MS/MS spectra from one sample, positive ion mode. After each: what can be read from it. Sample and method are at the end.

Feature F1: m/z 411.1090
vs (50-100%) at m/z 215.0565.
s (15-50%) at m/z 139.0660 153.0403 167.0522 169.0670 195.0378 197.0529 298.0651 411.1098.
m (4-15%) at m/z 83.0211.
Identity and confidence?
Ranked ion formulas (unconfirmed): C19H19F3N2O3P+ (score 0.14, explains 93%). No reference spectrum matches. RT = 2.5 min

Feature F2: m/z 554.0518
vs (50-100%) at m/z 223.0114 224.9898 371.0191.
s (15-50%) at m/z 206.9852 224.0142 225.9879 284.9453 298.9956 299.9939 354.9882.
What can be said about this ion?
Ranked ion formulas (unconfirmed): C15H23N3NaO14P2+ (score 0.09, explains 100%). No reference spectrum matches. RT = 6.7 min

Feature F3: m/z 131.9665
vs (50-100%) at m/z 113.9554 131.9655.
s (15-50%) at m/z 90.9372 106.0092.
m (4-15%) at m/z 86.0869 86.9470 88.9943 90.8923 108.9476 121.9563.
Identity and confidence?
Ion formula probably C3H3NOPS+. (p = 0.58). RT = 10.1 min

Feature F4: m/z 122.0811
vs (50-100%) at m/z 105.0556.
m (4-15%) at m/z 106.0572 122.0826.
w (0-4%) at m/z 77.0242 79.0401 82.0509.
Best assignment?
Ion formula probably C4H12NO3+. This scan alone may not settle the call. RT = 9.1 min

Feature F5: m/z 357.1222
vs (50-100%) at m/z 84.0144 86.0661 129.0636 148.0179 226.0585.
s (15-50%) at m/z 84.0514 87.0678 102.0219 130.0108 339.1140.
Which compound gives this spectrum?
No confident formula. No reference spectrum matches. RT = 2.3 min

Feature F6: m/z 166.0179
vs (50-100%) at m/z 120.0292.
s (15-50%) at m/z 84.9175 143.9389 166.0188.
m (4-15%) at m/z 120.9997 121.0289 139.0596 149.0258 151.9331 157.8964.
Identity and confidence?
No confident formula. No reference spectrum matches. RT = 4.6 min

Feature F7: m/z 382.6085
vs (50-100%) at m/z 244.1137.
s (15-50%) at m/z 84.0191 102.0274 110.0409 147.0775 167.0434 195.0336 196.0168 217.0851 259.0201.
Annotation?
No confident formula. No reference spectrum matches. RT = 2.2 min

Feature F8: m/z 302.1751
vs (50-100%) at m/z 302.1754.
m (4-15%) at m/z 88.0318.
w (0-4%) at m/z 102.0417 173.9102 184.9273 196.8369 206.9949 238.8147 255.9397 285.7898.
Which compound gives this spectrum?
Ion formula probably C18H24NO3+. RT = 3.9 min

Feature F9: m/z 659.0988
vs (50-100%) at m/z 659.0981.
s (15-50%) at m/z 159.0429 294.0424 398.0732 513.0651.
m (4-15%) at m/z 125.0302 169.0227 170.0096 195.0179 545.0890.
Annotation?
Low-mass fragments fit 169.0227 C6H5N2O4+. No confident formula. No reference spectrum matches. RT = 2.3 min

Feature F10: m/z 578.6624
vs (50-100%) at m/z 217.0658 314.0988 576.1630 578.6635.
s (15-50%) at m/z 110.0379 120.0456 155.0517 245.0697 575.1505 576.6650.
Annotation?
No confident formula. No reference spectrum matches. RT = 2.3 min

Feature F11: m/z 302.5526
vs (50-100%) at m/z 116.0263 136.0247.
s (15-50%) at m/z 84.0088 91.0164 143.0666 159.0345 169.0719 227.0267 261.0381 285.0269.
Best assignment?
Low-mass fragments fit 84.0088 C3H2NO2+. No confident formula. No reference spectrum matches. RT = 2.4 min

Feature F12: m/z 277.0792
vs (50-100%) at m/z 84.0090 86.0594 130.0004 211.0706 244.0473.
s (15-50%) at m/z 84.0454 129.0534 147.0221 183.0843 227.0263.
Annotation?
Low-mass fragments fit 86.0594 C4H8NO+, 84.0454 C4H6NO+, 84.0090 C3H2NO2+. Possible markers: 84.0454 (glutamate or glutamine fragment). No confident formula. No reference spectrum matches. RT = 2.4 min

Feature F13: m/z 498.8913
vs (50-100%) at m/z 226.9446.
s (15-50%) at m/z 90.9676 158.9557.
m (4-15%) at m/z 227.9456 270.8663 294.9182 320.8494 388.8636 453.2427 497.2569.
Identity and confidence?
Reads as inorganic or metal-containing ion. This scan alone may not settle the call. (p = 0.51). RT = 10.0 min

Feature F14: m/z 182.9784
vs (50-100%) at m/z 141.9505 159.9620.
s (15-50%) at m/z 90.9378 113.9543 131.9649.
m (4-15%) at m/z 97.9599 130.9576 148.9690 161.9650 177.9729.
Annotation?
Reads as inorganic or metal-containing ion. (p = 0.80). RT = 10.1 min

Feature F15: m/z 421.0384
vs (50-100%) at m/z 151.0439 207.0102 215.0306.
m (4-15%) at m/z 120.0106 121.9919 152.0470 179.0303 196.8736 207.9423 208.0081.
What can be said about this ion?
Ranked ion formulas (unconfirmed): C16H17BrF3N2O3+ (score 0.80, explains 81%); C14H17N2O9S2+ (score 0.14, explains 81%). Top candidate: [M+H]+ of C16H16BrF3N2O3. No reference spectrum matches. RT = 2.9 min

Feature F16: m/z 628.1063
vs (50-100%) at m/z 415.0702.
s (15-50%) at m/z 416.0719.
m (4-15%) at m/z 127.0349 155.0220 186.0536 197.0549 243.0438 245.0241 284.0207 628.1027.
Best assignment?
No confident formula. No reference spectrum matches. RT = 2.4 min

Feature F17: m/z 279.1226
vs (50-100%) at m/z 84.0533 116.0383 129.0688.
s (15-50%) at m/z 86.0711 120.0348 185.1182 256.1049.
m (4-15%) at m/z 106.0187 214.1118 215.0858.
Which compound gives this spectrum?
Ion formula probably C15H19O5+. Much of the strong signal is not assigned to this ion. RT = 2.3 min

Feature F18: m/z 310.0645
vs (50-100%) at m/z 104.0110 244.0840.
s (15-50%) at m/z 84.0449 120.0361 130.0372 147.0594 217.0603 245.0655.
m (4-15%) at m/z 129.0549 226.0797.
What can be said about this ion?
Low-mass fragments fit 129.0549 C6H9O3+, 84.0449 C4H6NO+. Possible markers: 84.0449 (glutamate or glutamine fragment). No confident formula. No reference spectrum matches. RT = 2.4 min

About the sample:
Source given for the study: Homo sapiens
Acquired on: maXis
Study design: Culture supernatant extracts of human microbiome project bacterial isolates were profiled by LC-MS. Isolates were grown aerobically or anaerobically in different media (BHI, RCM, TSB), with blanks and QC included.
Sample metadata: extract: SPE, 100% methanol elution; strain: Escherichia coli MS 110-3; setting: aerobic; method: C18 reverse phase, positive ESI, maXis Impact HD; medium: tryptic soy broth; material: culture supernatant
Dataset: HMP cultures full set
Keywords: bacteria, cultures, gut
Repository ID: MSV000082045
